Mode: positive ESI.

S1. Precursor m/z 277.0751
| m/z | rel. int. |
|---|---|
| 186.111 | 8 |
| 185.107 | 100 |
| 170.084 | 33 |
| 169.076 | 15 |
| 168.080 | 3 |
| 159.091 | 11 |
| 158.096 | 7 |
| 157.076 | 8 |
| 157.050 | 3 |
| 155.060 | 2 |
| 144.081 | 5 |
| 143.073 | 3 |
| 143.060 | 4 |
Reads as calcium adduct ion (CaC14H13N4+). Confidence 0.53. Eluted at 0.0 min.

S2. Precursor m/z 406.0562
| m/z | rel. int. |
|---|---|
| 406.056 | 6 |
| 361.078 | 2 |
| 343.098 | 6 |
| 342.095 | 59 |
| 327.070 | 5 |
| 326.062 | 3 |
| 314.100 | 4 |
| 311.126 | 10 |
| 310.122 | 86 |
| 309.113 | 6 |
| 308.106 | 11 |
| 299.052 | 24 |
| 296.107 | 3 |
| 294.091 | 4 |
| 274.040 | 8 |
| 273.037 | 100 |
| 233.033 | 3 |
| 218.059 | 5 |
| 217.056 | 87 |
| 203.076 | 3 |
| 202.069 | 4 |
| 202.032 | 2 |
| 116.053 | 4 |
Ranked ion formulas (unconfirmed): C22H16NO3S2+, score 0.14. Eluted at 0.8 min.

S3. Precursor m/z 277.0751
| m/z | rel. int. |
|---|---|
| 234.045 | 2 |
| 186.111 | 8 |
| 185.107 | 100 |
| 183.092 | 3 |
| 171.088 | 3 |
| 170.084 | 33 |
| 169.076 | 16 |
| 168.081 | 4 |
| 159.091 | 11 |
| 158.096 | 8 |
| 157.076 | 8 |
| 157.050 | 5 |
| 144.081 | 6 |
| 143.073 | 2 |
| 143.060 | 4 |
Reads as calcium adduct ion (CaC14H13N4+). Confidence 0.53. Eluted at 0.8 min.

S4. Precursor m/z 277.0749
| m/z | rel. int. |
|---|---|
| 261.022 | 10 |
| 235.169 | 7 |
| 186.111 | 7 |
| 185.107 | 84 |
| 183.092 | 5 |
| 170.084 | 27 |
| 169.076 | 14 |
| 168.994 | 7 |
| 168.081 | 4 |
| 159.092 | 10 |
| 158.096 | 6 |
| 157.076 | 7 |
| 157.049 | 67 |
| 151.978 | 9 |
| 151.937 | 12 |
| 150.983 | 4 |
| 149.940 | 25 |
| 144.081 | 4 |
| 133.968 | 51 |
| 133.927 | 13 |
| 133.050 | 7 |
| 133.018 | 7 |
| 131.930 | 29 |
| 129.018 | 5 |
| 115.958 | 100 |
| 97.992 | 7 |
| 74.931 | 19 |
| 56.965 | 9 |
Reads as calcium adduct ion (CaC8H18N4O2Cl+). Confidence 0.57. Eluted at 2.3 min.

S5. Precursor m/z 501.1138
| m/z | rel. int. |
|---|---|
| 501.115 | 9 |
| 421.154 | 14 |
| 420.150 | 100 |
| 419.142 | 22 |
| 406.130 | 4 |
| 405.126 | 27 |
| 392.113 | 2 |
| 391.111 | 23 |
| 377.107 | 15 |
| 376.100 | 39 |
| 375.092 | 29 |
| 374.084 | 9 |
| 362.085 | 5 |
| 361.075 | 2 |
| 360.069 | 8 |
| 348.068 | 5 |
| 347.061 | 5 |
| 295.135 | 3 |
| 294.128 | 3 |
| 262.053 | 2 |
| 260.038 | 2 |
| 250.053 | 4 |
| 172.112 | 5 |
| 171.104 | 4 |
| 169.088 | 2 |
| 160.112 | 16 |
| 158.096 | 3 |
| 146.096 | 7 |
Tentative composition C24H25N2O6S2+. Confidence 0.69. Eluted at 2.5 min.
Annotated peaks: 146.096 C10H12N+ | 160.112 C11H14N+ | 172.112 C12H14N+ | 348.068 C20H14NO3S+ | 360.069 C21H14NO3S+ | 362.085 C21H16NO3S+ | 374.084 C22H16NO3S+ | 376.100 C22H18NO3S+ | 391.111 C22H19N2O3S+ | 405.126 C23H21N2O3S+ | 419.142 C24H23N2O3S+ | 420.150 C24H22NO6+ | 501.115 C24H25N2O6S2+ precursor

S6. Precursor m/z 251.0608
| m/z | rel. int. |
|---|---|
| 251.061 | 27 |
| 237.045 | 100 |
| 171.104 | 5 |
Tentative composition C10H11N4O2S+. Confidence 0.56. Eluted at 2.7 min.
Annotated peaks: 237.045 C9H9N4O2S+ | 251.061 C10H11N4O2S+ precursor

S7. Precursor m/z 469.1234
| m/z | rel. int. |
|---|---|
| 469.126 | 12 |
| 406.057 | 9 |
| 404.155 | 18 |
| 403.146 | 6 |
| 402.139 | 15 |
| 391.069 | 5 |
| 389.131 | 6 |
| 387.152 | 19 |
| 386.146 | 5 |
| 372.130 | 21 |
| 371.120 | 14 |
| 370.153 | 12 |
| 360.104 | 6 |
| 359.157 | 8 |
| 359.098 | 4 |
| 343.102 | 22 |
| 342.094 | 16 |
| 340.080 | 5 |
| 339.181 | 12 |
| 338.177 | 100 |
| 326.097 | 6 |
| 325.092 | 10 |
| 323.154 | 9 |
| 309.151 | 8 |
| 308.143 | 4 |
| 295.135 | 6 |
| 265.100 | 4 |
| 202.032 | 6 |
Ranked ion formulas (unconfirmed): C24H25N2O4S2+, score 0.21. Eluted at 4.7 min.

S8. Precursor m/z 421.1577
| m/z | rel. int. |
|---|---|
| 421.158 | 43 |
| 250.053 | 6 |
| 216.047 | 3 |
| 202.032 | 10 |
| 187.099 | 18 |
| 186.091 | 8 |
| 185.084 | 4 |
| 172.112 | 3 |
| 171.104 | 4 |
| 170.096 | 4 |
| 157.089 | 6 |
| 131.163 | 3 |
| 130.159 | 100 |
Likely formula C24H24N2O3S ([M+H]+, ion C24H25N2O3S+). Eluted at 7.7 min.

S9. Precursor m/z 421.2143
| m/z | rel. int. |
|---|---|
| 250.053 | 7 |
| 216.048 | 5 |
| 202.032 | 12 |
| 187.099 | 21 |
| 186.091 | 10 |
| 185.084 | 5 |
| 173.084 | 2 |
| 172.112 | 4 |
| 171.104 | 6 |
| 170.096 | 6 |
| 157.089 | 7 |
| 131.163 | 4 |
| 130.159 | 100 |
Likely formula C22H32N2O4S ([M+H]+, ion C22H33N2O4S+). Confidence 0.78. Eluted at 7.7 min.
Annotated peaks: 130.159 C8H20N+ | 172.112 C12H14N+ | 186.091 C12H12NO+ | 202.032 C11H8NOS+ | 216.048 C12H10NOS+ | 250.053 C12H12NO3S+

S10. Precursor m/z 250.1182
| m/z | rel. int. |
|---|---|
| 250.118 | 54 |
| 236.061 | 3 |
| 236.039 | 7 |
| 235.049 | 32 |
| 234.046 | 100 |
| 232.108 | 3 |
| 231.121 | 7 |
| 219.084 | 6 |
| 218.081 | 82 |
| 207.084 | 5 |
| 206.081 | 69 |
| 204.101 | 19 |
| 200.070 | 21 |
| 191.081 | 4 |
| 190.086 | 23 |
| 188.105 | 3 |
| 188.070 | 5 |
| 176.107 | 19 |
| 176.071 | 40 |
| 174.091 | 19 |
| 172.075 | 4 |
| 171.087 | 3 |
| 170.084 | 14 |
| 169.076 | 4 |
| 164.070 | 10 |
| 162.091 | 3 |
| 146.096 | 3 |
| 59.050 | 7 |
Likely formula C12H15N3O3 ([M+H]+, ion C12H16N3O3+). Eluted at 8.5 min.

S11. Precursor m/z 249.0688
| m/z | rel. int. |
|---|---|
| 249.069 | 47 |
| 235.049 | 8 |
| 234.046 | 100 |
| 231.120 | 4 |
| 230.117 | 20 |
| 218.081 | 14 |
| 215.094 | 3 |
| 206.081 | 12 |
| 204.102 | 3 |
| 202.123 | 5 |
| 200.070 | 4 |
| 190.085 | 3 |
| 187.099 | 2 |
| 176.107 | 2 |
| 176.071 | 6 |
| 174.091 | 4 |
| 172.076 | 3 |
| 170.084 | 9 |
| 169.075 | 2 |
Likely formula C12H12N2O2S ([M+H]+, ion C12H13N2O2S+). Confidence 0.87. Eluted at 8.6 min.
Annotated peaks: 176.071 C10H10NO2+ | 249.069 C12H13N2O2S+ precursor

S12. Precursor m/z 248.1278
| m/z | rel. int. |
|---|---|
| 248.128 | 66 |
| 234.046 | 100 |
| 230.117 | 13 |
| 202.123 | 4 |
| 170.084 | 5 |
Likely formula C14H17NO3 ([M+H]+, ion C14H18NO3+). Much of the strong signal is not assigned to this ion. Eluted at 8.8 min.

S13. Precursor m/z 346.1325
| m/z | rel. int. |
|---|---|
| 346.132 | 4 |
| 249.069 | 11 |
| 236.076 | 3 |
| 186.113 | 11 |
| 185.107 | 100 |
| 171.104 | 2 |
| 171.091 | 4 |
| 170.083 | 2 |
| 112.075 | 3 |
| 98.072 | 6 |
Tentative composition C16H20N5O2S+. Confidence 0.67. Eluted at 9.1 min.
Annotated peaks: 98.072 C4H8N3+ | 185.107 C12H13N2+ | 249.069 C12H13N2O2S+ | 346.132 C16H20N5O2S+ precursor

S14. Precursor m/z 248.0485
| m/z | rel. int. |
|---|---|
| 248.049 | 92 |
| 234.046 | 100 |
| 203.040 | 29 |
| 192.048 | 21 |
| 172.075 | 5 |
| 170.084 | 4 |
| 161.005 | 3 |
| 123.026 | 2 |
Ranked ion formulas (unconfirmed): C11H10N3O2S+, score 0.84. The first would be C11H9N3O2S as [M+H]+. Assuming C11H10N3O2S+: fragment formulas: 192.048 C10H10NOS+, 172.075 C11H10NO+. Eluted at 9.3 min.

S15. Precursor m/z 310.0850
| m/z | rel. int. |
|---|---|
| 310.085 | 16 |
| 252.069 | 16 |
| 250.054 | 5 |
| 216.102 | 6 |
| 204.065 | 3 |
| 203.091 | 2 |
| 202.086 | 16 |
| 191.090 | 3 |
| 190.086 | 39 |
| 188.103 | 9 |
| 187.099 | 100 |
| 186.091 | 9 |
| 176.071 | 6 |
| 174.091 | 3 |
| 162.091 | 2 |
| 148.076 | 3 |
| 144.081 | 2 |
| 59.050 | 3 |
Tentative composition C13H16N3O4S+. Confidence 0.55. Eluted at 9.6 min.
Annotated peaks: 176.071 C10H10NO2+ | 186.091 C12H12NO+ | 190.086 C11H12NO2+ | 202.086 C12H12NO2+ | 216.102 C13H14NO2+ | 250.054 C12H12NO3S+ | 252.069 C12H14NO3S+ | 310.085 C13H16N3O4S+ precursor

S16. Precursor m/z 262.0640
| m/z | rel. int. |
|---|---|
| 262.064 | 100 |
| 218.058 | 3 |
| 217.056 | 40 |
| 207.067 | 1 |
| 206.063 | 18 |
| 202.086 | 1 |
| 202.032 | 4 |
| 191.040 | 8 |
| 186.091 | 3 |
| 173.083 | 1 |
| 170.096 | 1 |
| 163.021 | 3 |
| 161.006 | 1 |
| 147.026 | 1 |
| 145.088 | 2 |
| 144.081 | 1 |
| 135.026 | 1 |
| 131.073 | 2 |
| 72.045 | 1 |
Ranked ion formulas (unconfirmed): C12H12N3O2S+, score 0.84. The first would be C12H11N3O2S as [M+H]+. Assuming C12H12N3O2S+: fragment formulas: 206.063 C11H12NOS+, 202.032 C11H8NOS+, 186.091 C12H12NO+, 163.021 C9H7OS+. Eluted at 9.9 min.

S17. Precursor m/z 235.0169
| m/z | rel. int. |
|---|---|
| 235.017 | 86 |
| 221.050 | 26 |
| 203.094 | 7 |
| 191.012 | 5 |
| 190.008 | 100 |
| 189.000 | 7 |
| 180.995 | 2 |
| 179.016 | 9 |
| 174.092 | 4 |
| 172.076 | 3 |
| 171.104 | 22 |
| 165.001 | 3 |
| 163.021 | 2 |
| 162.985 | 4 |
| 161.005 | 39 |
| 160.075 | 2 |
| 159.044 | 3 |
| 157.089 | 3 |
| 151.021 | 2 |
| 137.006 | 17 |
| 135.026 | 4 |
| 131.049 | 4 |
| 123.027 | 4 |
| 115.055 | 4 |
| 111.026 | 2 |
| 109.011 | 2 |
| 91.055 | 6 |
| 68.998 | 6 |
Tentative composition C10H7N2O3S+. Eluted at 10.0 min.

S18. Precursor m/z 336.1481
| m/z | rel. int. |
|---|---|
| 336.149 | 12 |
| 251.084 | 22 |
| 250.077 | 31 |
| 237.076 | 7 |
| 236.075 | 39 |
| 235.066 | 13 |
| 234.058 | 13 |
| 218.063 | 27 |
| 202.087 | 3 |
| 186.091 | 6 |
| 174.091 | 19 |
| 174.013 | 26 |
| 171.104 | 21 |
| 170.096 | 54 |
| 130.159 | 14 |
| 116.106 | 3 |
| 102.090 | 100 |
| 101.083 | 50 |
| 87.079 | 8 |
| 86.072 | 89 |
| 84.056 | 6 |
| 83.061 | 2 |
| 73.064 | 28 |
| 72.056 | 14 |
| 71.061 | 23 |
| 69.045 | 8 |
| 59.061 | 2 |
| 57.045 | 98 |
Tentative composition C15H22N5O2S+. Confidence 0.76. Eluted at 10.6 min.
Annotated peaks: 57.045 C2H5N2+ | 69.045 C3H5N2+ | 71.061 C3H7N2+ | 73.064 C4H9O+ | 84.056 C3H6N3+ | 86.072 C3H8N3+ | 218.063 C12H12NOS+ | 234.058 C12H12NO2S+ | 235.066 C10H11N4OS+ | 236.075 C12H14NO2S+ | 250.077 C10H12N5OS+ | 251.084 C12H15N2O2S+ | 336.149 C15H22N5O2S+ precursor

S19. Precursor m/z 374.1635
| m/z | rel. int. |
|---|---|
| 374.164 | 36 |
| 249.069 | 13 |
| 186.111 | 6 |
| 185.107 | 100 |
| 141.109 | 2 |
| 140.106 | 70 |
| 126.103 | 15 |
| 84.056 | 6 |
No annotation. Eluted at 10.7 min.

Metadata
Source given for the study: environmental samples
Sample metadata: method: carbonyl derivatization
Study: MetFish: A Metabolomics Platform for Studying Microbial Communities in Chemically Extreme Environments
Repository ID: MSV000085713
